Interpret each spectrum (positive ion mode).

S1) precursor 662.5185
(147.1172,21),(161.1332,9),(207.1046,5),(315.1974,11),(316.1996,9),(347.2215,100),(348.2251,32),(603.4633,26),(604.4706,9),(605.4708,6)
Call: Fragments with one fitting formula: 161.1332 C12H17+, 147.1172 C11H15+. Formula: undetermined. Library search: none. Eluted at 719 s.

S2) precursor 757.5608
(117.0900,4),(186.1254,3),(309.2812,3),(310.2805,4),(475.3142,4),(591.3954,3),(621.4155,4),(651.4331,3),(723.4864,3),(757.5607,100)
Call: Tentative composition C44H78NaO8+. Another ion of the same compound would help confirm this. Eluted at 741 s.

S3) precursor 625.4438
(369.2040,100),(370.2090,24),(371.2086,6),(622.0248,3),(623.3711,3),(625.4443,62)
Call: Tentative composition C37H62NaO6+. Eluted at 717 s.
Annotated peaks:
- 369.2040: C21H30NaO4+
- 625.4443: C37H62NaO6+ precursor

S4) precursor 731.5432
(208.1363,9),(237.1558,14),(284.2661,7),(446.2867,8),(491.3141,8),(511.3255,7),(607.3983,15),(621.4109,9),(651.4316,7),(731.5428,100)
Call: Tentative composition C42H76NaO8+. A better scan would help confirm this. Eluted at 740 s.

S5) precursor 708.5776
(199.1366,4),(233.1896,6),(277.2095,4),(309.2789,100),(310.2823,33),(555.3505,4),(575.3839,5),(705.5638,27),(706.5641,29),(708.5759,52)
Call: Tentative composition C42H78NO7+. Eluted at 749 s.
Annotated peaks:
- 233.1896: C16H25O+
- 309.2789: C20H37O2+
- 708.5759: C42H78NO7+ precursor

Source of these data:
Sample origin: Cyanobacteria
Acquired on: maXis
Dataset: Cyanobacteria Plate 32 33 34
Accession: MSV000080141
